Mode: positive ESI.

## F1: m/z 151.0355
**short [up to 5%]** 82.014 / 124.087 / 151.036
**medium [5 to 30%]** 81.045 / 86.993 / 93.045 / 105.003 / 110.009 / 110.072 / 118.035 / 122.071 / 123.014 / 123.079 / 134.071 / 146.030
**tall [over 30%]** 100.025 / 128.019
Likely magnesium adduct ion: MgC5H7N2O2+. RT 35 s.

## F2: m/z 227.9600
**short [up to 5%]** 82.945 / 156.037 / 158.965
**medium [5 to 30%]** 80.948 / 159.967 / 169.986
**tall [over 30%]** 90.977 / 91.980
Likely inorganic or metal-containing ion. RT 36 s.

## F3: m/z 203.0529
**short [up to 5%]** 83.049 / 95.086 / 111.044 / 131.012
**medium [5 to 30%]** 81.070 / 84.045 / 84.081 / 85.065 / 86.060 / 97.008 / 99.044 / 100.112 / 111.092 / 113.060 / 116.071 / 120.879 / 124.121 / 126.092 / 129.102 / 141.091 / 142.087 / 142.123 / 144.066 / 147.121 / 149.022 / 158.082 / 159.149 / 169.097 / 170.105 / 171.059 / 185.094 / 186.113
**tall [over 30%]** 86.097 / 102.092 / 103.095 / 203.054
Small ions: 84.045 C4H6NO+. RT 39 s.

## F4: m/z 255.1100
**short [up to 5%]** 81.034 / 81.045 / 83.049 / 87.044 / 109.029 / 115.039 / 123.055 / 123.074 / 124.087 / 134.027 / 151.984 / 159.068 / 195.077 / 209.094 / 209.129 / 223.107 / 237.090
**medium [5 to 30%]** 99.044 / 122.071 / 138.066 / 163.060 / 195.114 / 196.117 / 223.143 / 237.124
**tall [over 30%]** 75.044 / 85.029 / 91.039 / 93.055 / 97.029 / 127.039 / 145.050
Small ions: 93.055 C3H9O3+, 91.039 C3H7O3+, 85.029 C4H5O2+. RT 40 s.

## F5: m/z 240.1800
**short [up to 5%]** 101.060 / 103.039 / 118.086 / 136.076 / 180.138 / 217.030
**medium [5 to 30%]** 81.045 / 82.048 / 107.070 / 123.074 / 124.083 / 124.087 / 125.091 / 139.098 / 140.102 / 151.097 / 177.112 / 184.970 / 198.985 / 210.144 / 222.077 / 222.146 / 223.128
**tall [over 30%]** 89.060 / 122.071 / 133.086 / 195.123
Mass differences fit C2H7N to 195.123. Composition C10H26NO5+; not identified further. This scan alone may not settle the call. RT 43 s.

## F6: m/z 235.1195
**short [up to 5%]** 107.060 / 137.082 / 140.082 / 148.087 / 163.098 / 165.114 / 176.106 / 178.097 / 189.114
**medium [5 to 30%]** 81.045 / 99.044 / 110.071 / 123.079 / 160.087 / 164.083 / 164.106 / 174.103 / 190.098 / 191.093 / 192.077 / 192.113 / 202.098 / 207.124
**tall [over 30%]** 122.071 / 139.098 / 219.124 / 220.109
Mass differences fit CO to 207.124. Main product ions: 207.124 C10H15N4O+, 192.077 C9H10N3O2+, 139.098 C6H11N4+, 122.071 C6H8N3+, 99.044 C5H7O2+, 81.045 C4H5N2+. Best ion formula, uncertain: C11H15N4O2+. RT 50 s.
Possible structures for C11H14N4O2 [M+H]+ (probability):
- Cyclo(his-pro), O=C1C(Cc2cnc[nH]2)N=C(O)C2CCCN12 (0.25)
- something else (0.75)

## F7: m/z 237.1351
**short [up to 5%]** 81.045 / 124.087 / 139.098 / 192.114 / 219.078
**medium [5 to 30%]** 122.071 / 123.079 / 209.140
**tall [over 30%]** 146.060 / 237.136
Mass differences fit CO to 209.140. Composition C11H17N4O2+; not identified further. This scan alone may not settle the call. RT 57 s.

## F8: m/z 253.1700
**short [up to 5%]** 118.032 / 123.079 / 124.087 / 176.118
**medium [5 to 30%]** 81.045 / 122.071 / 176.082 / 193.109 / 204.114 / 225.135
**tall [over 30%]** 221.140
Small ions: 81.045 C4H5N2+. RT 66 s.

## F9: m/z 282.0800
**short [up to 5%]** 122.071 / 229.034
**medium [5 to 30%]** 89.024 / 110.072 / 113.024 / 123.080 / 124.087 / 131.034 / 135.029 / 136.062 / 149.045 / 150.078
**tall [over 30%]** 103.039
Small ions: 136.062 C5H6N5+, 103.039 C4H7O3+, 89.024 C3H5O3+. Often a marker: 136.062 (protonated adenine); isomers are possible. RT 72 s.

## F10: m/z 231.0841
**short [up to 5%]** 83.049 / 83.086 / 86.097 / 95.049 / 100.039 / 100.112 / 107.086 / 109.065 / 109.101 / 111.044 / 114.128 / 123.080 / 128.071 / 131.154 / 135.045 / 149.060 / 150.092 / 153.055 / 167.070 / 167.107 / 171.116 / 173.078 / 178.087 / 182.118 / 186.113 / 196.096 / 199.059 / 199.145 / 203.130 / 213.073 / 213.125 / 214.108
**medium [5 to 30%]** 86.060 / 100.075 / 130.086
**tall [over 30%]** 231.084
Best ion formula, uncertain: C8H16NaO6+. The call may need more than this one scan. RT 93 s.

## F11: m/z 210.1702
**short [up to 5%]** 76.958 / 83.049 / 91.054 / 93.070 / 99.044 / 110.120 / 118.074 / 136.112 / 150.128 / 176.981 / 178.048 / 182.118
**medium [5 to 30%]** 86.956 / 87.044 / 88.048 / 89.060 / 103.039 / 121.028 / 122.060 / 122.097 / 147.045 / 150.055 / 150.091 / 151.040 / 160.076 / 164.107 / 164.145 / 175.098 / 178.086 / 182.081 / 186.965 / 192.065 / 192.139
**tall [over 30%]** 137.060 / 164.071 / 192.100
No confident match or formula. RT 110 s.

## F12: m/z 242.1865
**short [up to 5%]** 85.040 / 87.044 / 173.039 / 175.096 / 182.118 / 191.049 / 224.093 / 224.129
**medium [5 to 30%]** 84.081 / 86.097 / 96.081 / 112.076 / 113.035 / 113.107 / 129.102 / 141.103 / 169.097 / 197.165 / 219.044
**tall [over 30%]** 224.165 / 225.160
Mass differences fit NH3 to 225.160, CH3NO to 197.165. Small ions: 141.103 C7H13N2O+, 86.097 C5H12N+, 84.081 C5H10N+. RT 120 s.

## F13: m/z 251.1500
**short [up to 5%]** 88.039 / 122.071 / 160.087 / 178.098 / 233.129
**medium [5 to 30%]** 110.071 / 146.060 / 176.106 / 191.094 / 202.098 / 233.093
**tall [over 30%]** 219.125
Mass differences fit CH4O to 219.125. Best ion formula, uncertain: C12H19N4O2+. This scan alone may not settle the call. RT 128 s.
Possible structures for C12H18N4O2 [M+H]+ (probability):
- CC(=CCCO)N(C=O)Cc1cnc(C)nc1N (0.21)
- CCC(=O)C(C)N(C=O)Cc1cnc(C)nc1N (in silico) (0.04)
- something else (0.75)

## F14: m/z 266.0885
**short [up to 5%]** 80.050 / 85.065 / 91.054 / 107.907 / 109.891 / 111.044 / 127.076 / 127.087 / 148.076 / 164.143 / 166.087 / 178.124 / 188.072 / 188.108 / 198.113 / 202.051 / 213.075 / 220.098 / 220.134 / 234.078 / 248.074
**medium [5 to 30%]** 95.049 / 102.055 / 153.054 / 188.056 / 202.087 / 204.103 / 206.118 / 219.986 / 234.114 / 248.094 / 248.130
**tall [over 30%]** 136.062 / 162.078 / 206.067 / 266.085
Mass differences fit C2H4O2 to 206.067. Fragments: 206.067 C8H8N5O2+, 162.078 C7H8N5+, 136.062 C5H6N5+. Ion C10H12N5O4+, likely [M+H]+ of C10H11N5O4; structure open. Likely class: Carboxylic acids and derivatives. RT 131 s.

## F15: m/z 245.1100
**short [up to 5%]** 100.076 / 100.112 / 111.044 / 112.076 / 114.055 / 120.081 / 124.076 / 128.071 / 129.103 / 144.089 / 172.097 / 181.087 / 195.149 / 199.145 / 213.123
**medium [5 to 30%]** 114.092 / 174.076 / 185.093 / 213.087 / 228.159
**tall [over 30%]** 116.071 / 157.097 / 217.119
Small ions: 116.071 C5H10NO2+, 114.092 C6H12NO+. RT 139 s.

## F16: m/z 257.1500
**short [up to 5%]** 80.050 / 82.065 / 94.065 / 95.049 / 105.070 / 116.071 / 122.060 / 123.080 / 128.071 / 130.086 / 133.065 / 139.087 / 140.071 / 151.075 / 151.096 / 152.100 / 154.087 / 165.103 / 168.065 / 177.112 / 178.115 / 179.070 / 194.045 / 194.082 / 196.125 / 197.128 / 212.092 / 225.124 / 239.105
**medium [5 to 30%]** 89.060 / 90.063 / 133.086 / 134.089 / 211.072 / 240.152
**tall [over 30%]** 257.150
Mass differences fit CH4O to 225.124, C2H4O2 to 197.128. Best ion formula, uncertain: C12H21N2O4+. This scan alone may not settle the call. RT 141 s.

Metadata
Organism or sample type: Pseudo-nitzschia delicatissima
Mass spectrometer: Q-Exactive
Study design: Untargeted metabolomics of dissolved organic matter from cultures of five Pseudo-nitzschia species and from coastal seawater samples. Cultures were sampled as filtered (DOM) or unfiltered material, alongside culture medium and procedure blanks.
Extract: filtered (DOM)
Material: culture dissolved organic matter
Project: Pseudonitzschia Metabolomes
Keywords: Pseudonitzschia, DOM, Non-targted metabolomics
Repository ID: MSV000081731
